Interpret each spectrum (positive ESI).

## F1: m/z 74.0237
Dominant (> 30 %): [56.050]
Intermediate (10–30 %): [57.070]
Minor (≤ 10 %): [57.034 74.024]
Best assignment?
Composition C2H4NO2+; not identified further. May be an in-source fragment. RT = 317 s

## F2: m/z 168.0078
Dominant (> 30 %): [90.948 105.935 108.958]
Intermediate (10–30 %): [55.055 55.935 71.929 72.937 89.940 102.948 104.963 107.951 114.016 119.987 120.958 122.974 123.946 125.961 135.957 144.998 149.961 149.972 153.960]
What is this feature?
Likely inorganic or metal-containing ion. RT = 296 s

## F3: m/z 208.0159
Dominant (> 30 %): [208.016 [precursor]]
Intermediate (10–30 %): [91.054 [C7H7+ (loss of C3ClNO2)]]
Minor (≤ 10 %): [58.065 116.071 172.039 [C10H6NO2+ (loss of HCl)] 190.050]
What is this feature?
Ion formula probably C10H7ClNO2+. RT = 294 s

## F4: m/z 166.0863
Dominant (> 30 %): [120.081 [C8H10N+ phenylalanine immonium]]
Intermediate (10–30 %): [166.087 [precursor]]
Minor (≤ 10 %): [71.049 104.963 131.049 148.076 [C9H10NO+ (loss of H2O)]]
What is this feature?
Likely Phenylalanine, NC(Cc1ccccc1)C(=O)O (C9H11NO2, [M+H]+). Class: Carboxylic acids and derivatives. RT = 380 s.
Structure candidates for C9H11NO2 [M+H]+, most likely first: Phenylalanine, NC(Cc1ccccc1)C(=O)O: 0.90 | something else: 0.10

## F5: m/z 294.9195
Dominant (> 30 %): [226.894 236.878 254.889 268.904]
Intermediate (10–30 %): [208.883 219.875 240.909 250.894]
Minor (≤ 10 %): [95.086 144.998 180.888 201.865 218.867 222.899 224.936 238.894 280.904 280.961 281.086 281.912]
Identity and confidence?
Likely inorganic or metal-containing ion. RT = 426 s

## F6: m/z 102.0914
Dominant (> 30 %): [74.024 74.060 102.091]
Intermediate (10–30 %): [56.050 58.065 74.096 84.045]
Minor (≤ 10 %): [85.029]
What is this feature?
Composition C5H12NO+; not identified further. RT = 375 s

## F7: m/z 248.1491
Dominant (> 30 %): [143.070 [C7H11O3+ (loss of C4H11NO2)] 144.102 [C7H14NO2+ (loss of C4H8O3)] 162.113 [C7H16NO3+ (loss of C4H6O2)] 248.149 [precursor]]
Intermediate (10–30 %): [118.086 [C5H12NO2+ (loss of C6H10O3)] 230.139 [C11H20NO4+ (loss of H2O)]]
Minor (≤ 10 %): [69.034 [C4H5O+ (loss of C7H17NO4)] 87.044 88.076 [C4H10NO+ (loss of C7H12O4)] 100.076 [C5H10NO+ (loss of C6H12O4)] 102.091 106.086 113.060 [C6H9O2+ (loss of C5H13NO3)] 116.107 [C6H14NO+ (loss of C5H8O4)] 171.922 201.933 203.912 219.944 230.104]
Which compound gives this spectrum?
[M+H]+ of C11H21NO5; a weak lead is C=C(C)C(=O)OCC(O)CN(CCO)CCO or something close to it. RT = 281 s.
Structure candidates for C11H21NO5 [M+H]+, most likely first: C=C(C)C(=O)OCC(O)CN(CCO)CCO: 0.39 | something else: 0.61

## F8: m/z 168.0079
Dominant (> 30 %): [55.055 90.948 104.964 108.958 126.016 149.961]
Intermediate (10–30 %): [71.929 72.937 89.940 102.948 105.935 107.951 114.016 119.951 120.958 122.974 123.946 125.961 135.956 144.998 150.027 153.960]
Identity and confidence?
Likely inorganic or metal-containing ion. RT = 320 s

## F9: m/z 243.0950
Dominant (> 30 %): [180.063 [C7H9F3NO+ (loss of CH5NO2)]]
Intermediate (10–30 %): [197.090 [C7H12F3N2O+ (loss of CH2O2)] 243.095 [precursor]]
Annotation?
[M+H]+ of C8H13F3N2O3; best candidate, uncertain: N(6)-trifluoroacetyl-lysine, NC(CCCCNC(=O)C(F)(F)F)C(=O)O. Class: Carboxylic acids and derivatives. RT = 333 s.
Structure candidates for C8H13F3N2O3 [M+H]+, most likely first: N(6)-trifluoroacetyl-lysine, NC(CCCCNC(=O)C(F)(F)F)C(=O)O: 0.64 | something else: 0.36

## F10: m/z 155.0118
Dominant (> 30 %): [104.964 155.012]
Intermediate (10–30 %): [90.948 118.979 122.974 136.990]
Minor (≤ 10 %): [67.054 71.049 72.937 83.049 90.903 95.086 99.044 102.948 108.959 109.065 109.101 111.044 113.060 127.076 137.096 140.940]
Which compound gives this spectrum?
Probably not a sample metabolite as such: iron adduct ion, FeCH11N2O3+. RT = 396 s

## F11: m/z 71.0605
Dominant (> 30 %): [54.034 [C3H4N+ (loss of NH3)] 71.061 [precursor]]
Identity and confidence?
[M+H]+ of C3H6N2; a weak lead is Aminopropionitrile, N#CCCN or something close to it. Class: Organonitrogen compounds. RT = 409 s.
Structure candidates for C3H6N2 [M+H]+, most likely first: Aminopropionitrile, N#CCCN: 0.48 | something else: 0.52

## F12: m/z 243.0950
Dominant (> 30 %): [180.063 [C7H9F3NO+ (loss of CH5NO2)]]
Intermediate (10–30 %): [197.090 [C7H12F3N2O+ (loss of CH2O2)] 243.095 [precursor]]
Which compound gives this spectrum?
[M+H]+ of C8H13F3N2O3; best candidate, uncertain: N(6)-trifluoroacetyl-lysine, NC(CCCCNC(=O)C(F)(F)F)C(=O)O. Class: Carboxylic acids and derivatives. RT = 279 s.
Structure candidates for C8H13F3N2O3 [M+H]+, most likely first: N(6)-trifluoroacetyl-lysine, NC(CCCCNC(=O)C(F)(F)F)C(=O)O: 0.64 | something else: 0.36

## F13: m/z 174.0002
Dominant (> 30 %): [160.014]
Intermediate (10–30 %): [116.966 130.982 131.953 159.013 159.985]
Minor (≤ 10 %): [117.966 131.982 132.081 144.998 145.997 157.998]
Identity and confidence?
Losses from the precursor: C3H6 to 131.953. RT = 397 s

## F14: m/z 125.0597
Dominant (> 30 %): [97.065 [C6H9O+ (loss of CO)] 111.023 125.060 [precursor]]
Intermediate (10–30 %): [55.054 [C4H7+ (loss of C3H2O2)] 69.034 [C4H5O+ (loss of C3H4O)] 79.054 [C6H7+ (loss of CH2O2)] 83.049 [C5H7O+ (loss of C2H2O)] 83.060 97.008 107.086]
Minor (≤ 10 %): [55.018 [C3H3O+ (loss of C4H6O)] 57.034 67.054 [C5H7+ (loss of C2H2O2)] 69.070 [C5H9+ (loss of C2O2)] 81.070 [C6H9+ (loss of CO2)] 84.045 93.013 97.028 [C5H5O2+ (loss of C2H4)] 97.040 107.049 [C7H7O+ (loss of H2O)] 107.060 108.941]
Which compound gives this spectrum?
Composition C7H9O2+; not identified further. RT = 357 s

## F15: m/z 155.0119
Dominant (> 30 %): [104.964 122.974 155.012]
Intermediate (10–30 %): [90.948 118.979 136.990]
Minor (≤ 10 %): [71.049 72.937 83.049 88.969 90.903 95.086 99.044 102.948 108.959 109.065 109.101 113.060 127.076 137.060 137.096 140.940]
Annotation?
Probably not a sample metabolite as such: iron adduct ion, FeCH11N2O3+. RT = 326 s

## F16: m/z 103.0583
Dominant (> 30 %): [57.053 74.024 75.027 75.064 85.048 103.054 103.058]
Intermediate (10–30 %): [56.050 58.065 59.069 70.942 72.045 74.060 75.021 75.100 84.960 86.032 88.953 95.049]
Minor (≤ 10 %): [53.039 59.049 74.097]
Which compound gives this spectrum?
Composition C4H8NO2+; not identified further. The selected precursor is its M+1 isotope peak. RT = 326 s

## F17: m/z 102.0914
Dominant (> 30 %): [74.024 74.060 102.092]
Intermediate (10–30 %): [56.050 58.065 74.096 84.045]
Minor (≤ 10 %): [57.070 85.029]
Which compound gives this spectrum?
Composition C5H12NO+; not identified further. RT = 409 s

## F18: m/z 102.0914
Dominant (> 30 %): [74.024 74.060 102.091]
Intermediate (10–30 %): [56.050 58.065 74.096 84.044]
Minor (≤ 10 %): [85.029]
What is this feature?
Composition C5H12NO+; not identified further. RT = 331 s

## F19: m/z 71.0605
Dominant (> 30 %): [54.034 [C3H4N+ (loss of NH3)] 71.061 [precursor]]
What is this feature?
[M+H]+ of C3H6N2; a weak lead is Aminopropionitrile, N#CCCN or something close to it. Class: Organonitrogen compounds. RT = 366 s.
Structure candidates for C3H6N2 [M+H]+, most likely first: Aminopropionitrile, N#CCCN: 0.47 | something else: 0.53

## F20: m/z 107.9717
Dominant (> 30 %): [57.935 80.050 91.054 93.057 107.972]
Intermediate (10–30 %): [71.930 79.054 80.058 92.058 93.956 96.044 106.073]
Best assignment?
Probably not a sample metabolite as such: nickel adduct ion, NiCH6O2+. RT = 371 s

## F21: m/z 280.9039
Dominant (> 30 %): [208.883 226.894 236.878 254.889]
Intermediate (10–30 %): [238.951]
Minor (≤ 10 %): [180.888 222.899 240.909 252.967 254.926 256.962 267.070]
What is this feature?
Likely inorganic or metal-containing ion. RT = 418 s

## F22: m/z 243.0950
Dominant (> 30 %): [180.063 [C7H9F3NO+ (loss of CH5NO2)]]
Intermediate (10–30 %): [197.090 [C7H12F3N2O+ (loss of CH2O2)] 243.095 [precursor]]
Which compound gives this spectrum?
[M+H]+ of C8H13F3N2O3; best candidate, uncertain: N(6)-trifluoroacetyl-lysine, NC(CCCCNC(=O)C(F)(F)F)C(=O)O. Class: Carboxylic acids and derivatives. RT = 376 s.
Structure candidates for C8H13F3N2O3 [M+H]+, most likely first: N(6)-trifluoroacetyl-lysine, NC(CCCCNC(=O)C(F)(F)F)C(=O)O: 0.64 | something else: 0.36

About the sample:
Instrument: Q Exactive HF
Method: LC-HRMS Q Exactive HF, positive mode
Extract: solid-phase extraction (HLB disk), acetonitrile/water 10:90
Material: river surface water
Setting: river, Luxembourg monitoring
Project: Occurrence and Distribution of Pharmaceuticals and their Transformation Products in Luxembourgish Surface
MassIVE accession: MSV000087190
